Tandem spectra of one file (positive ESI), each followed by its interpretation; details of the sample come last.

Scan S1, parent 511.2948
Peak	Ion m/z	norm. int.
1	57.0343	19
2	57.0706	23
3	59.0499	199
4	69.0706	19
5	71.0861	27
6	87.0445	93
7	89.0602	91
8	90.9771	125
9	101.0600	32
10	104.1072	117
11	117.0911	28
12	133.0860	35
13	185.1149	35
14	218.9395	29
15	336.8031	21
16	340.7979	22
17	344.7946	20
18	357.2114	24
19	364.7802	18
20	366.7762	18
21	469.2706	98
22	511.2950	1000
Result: Best ion formula, uncertain: C29H45NaO4P+. Another ion of the same compound would help confirm this. Observed at 38.6 min.

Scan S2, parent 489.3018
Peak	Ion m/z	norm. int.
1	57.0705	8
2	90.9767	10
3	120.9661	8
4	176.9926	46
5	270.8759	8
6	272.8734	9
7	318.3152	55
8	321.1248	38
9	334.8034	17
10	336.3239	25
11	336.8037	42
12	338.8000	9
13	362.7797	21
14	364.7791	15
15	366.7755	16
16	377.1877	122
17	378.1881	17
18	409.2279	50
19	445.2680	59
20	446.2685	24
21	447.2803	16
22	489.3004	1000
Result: By mass alone: 57.0705 C4H9+. Observed at 38.6 min.

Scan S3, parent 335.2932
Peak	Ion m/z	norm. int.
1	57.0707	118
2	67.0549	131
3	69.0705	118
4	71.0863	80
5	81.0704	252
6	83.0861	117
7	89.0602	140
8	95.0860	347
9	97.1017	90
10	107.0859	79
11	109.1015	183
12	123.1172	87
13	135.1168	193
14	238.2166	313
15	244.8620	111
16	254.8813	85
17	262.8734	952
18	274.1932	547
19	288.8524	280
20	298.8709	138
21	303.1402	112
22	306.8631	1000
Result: Best ion formula, uncertain: C22H39O2+. This scan alone may not settle the call. Some main peaks are unassigned, so the spectrum may be mixed. Observed at 38.6 min.

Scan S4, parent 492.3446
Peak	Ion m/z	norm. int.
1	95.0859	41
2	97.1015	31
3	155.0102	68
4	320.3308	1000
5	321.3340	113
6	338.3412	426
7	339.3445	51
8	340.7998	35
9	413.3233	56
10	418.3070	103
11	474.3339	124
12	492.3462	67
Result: Composition C25H51NO6P+; not identified further. Observed at 38.7 min.

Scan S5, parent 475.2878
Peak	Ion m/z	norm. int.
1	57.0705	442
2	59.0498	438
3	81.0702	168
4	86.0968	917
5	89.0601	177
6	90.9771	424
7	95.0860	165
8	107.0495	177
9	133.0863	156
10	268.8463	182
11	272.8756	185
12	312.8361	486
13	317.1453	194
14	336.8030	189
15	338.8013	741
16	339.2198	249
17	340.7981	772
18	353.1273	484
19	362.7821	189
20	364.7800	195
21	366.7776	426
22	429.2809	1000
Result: By mass alone: 133.0863 C6H13O3+, 107.0495 C7H7O+, 95.0860 C7H11+, 89.0601 C4H9O2+, 86.0968 C5H12N+, 81.0702 C6H9+, 59.0498 C3H7O+, 57.0705 C4H9+. Possible markers: 133.0863 (polyethylene glycol unit), 89.0601 (polyethylene glycol unit), 86.0968 (leucine or isoleucine immonium). Observed at 38.7 min.

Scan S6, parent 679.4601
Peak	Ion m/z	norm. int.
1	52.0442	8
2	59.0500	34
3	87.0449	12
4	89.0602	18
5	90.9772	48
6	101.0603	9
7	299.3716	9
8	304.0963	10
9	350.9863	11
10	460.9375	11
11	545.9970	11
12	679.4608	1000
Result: Composition C33H68NaO12+; not identified further. Another ion of the same compound would help confirm this. Observed at 38.7 min.

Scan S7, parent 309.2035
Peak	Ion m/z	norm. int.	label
1	57.0341	38	C3H5O+
2	59.0499	587	C3H7O+
3	107.0497	23
4	111.0420	64	C4H8NaO2+ (C12H22O2 lost)
5	111.1172	43	C8H15+ (C8H15NaO4 lost)
6	117.0912	87	C6H13O2+ (C10H17NaO2 lost)
7	181.0857	39
8	221.1508	74
9	260.8749	23
10	294.8353	58
11	309.2033	1000	precursor
Result: Tentatively 2,2,4-Trimethyl-1,3-pentadienol diisobutyrate, CC(C)C(=O)OCC(C)(C)C(OC(=O)C(C)C)C(C)C or a related isomer (C16H30O4, [M+Na]+). Observed at 38.8 min.
Possible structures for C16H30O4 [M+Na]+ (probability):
- 30% 2,2,4-Trimethyl-1,3-pentadienol diisobutyrate, CC(C)C(=O)OCC(C)(C)C(OC(=O)C(C)C)C(C)C
- 70% other

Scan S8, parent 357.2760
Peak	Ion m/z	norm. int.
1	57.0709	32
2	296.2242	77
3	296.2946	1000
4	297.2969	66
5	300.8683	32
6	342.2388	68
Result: Best ion formula, uncertain: C22H38NaO2+. Another ion of the same compound would help confirm this. Some main peaks are unassigned, so the spectrum may be mixed. Observed at 38.8 min.

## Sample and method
Species: Bathymodiolus childressi
Mass spectrometer: Q Exactive
Preparation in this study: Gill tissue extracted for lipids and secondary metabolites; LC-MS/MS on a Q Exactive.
Sample: material: gill tissue
Data set: Bathymodiolus comp
